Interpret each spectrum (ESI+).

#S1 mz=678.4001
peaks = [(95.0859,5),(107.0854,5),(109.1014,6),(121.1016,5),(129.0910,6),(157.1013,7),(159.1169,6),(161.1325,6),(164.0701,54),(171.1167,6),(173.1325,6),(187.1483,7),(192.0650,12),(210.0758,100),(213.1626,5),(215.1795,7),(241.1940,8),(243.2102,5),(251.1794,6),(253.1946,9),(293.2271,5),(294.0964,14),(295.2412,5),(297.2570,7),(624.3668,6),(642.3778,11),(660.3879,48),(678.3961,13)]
Main product ions: 660.3879 C40H54NO7+, 642.3778 C40H52NO6+, 294.0964 C14H16NO6+, 210.0758 C10H12NO4+, 192.0650 C10H10NO3+, 164.0701 C9H10NO2+. Tentative composition C40H56NO8+. Confidence 0.77. Observed at 396 s.

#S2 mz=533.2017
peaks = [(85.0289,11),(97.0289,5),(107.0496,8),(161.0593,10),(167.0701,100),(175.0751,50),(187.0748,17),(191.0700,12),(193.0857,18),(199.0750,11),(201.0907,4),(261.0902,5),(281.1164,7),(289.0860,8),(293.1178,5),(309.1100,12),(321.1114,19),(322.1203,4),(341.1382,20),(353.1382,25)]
Precursor loses C6H12O6 to 353.1382. Tentatively COc1cc(C2Oc3c(OC)cc(C=CCO)cc3C2COC2OC(CO)C(O)C(O)C2O)cc(OC)c1O or a related isomer (C27H34O12, [M+H-H2O]+). Likely class: 2-arylbenzofuran flavonoids. Confidence 0.52. Observed at 397 s.

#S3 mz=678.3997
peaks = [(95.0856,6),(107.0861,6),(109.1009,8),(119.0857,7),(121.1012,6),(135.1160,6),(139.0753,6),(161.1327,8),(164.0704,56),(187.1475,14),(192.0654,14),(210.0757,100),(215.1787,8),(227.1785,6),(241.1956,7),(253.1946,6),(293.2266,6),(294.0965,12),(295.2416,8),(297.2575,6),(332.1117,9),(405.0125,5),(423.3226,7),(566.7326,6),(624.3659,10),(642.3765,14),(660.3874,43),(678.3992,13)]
Tentative composition C40H56NO8+. Confidence 0.77. Observed at 397 s.

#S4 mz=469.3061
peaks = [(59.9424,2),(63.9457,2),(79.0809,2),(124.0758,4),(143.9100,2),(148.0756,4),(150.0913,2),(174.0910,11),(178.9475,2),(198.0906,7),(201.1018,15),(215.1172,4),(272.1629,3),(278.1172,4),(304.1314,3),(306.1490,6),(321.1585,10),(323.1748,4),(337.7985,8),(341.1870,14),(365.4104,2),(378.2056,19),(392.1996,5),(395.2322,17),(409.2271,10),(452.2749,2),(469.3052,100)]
Fragments with one fitting formula: 150.0913 C9H12NO+, 124.0758 C7H10NO+. Observed at 408 s.

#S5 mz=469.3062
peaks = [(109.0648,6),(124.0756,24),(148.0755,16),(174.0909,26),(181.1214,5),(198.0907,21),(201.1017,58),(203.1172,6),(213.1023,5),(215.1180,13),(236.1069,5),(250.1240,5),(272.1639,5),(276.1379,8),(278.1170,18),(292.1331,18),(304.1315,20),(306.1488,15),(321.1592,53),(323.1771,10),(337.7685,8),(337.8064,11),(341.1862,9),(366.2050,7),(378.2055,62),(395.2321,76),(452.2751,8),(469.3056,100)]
Fragments with one fitting formula: 124.0756 C7H10NO+, 109.0648 C7H9O+. Observed at 408 s.

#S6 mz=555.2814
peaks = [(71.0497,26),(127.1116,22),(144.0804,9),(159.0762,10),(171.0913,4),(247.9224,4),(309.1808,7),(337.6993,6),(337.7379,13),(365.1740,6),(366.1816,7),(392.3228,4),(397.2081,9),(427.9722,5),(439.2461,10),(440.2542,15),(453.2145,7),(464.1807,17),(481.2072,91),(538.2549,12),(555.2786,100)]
Precursor loses NH3 to 538.2549. Fragments with one fitting formula: 159.0762 C6H11N2O3+, 144.0804 C10H10N+, 127.1116 C8H15O+. Formula candidates: C29H39N4O7+, score 0.14. Observed at 413 s.

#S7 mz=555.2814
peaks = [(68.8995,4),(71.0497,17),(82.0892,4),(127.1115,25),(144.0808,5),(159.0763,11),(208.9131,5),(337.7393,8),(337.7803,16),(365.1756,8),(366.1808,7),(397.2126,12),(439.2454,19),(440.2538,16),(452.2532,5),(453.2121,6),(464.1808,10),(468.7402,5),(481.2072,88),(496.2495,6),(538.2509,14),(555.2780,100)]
Fragments with one fitting formula: 159.0763 C6H11N2O3+, 144.0808 C10H10N+, 127.1115 C8H15O+. Formula candidates: C29H39N4O7+, score 0.26. Observed at 414 s.

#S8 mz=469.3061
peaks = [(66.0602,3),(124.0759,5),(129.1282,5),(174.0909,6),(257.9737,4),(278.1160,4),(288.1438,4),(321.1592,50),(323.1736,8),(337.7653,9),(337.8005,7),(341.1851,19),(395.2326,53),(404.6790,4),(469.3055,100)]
Fragments with one fitting formula: 124.0759 C7H10NO+. Formula candidates: C28H41N2O4+, score 0.09. Observed at 415 s.

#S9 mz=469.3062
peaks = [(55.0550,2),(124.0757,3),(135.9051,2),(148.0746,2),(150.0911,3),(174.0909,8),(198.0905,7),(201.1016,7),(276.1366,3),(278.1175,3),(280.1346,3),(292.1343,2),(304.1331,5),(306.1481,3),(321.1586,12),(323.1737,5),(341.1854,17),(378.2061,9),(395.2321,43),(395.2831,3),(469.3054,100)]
Fragments with one fitting formula: 150.0911 C9H12NO+, 124.0757 C7H10NO+. Observed at 415 s.

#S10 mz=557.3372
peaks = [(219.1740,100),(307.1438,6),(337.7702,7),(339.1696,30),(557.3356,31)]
Formula candidates: C35H45N2O4+, score 0.13. Observed at 420 s.

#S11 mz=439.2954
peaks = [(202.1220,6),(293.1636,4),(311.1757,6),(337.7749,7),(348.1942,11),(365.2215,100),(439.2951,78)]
Formula candidates: C27H39N2O3+, score 0.42. Observed at 424 s.

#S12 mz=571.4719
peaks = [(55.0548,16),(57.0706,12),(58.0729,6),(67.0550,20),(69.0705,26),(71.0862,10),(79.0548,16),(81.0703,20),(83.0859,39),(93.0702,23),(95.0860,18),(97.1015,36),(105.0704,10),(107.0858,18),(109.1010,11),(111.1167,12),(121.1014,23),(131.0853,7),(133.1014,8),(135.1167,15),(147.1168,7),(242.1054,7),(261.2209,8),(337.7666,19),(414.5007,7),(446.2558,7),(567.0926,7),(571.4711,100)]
Tentative composition C37H63O4+. Observed at 425 s.

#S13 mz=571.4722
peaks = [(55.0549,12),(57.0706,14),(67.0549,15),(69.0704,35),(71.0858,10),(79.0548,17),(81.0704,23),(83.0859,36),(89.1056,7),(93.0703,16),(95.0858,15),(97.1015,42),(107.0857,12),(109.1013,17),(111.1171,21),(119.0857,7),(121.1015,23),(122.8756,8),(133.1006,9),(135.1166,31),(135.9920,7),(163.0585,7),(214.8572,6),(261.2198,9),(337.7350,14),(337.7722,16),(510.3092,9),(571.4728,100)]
Tentative composition C37H63O4+. Observed at 426 s.

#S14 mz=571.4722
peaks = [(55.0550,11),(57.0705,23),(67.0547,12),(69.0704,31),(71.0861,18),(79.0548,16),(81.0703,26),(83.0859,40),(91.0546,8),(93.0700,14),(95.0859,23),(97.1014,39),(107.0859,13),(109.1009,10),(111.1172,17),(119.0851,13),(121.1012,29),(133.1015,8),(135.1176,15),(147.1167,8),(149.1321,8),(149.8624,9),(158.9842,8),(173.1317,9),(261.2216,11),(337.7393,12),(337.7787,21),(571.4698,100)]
Fragment formulas: 121.1012 C9H13+, 97.1014 C7H13+, 83.0859 C6H11+, 69.0704 C5H9+. Tentative composition C37H63O4+. Observed at 426 s.

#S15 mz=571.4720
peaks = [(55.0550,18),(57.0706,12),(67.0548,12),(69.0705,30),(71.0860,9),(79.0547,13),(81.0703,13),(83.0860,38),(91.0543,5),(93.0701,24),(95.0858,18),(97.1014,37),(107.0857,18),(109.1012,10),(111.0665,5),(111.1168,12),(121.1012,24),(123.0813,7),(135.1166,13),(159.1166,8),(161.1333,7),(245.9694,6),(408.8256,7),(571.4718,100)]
Main product ions: 97.1014 C7H13+, 83.0860 C6H11+, 69.0705 C5H9+. Tentative composition C37H63O4+. Observed at 427 s.

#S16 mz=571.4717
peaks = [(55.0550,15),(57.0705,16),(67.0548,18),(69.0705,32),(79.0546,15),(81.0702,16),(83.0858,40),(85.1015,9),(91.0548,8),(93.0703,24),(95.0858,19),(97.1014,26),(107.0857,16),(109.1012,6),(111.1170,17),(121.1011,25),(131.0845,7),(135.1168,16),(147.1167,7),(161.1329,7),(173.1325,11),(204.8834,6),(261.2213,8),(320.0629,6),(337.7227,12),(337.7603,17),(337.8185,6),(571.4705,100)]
Tentative composition C37H63O4+. Observed at 428 s.

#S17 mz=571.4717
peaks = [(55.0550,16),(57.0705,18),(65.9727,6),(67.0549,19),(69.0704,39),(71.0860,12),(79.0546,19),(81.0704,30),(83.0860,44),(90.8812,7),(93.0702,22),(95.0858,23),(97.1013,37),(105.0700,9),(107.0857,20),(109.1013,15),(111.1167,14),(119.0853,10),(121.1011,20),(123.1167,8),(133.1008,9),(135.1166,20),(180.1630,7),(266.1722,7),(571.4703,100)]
Tentative composition C37H63O4+. Observed at 429 s.

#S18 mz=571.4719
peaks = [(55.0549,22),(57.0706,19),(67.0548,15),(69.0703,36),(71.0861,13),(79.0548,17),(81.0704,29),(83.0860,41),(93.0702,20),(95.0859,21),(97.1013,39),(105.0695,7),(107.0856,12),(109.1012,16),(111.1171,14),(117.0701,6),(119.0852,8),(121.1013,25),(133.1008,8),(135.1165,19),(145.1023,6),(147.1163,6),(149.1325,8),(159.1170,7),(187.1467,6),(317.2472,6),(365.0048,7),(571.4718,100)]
Tentative composition C37H63O4+. Observed at 431 s.

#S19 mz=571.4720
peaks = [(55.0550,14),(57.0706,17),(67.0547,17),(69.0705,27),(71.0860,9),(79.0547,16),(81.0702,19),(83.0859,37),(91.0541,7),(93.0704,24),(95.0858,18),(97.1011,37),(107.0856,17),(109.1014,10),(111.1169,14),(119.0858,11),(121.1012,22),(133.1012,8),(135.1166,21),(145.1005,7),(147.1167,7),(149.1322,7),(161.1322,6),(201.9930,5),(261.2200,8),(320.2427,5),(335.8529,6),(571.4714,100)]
Peaks explained: 97.1011 C7H13+, 83.0859 C6H11+. Tentative composition C37H63O4+. Observed at 431 s.

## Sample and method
Source: Hedera canariensis
MS platform: Orbitrap Fusion
Study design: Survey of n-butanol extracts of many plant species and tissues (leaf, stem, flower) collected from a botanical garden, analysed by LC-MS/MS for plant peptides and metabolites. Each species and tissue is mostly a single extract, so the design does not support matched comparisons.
Setting: botanical garden, adult live plants
Material: stem
Data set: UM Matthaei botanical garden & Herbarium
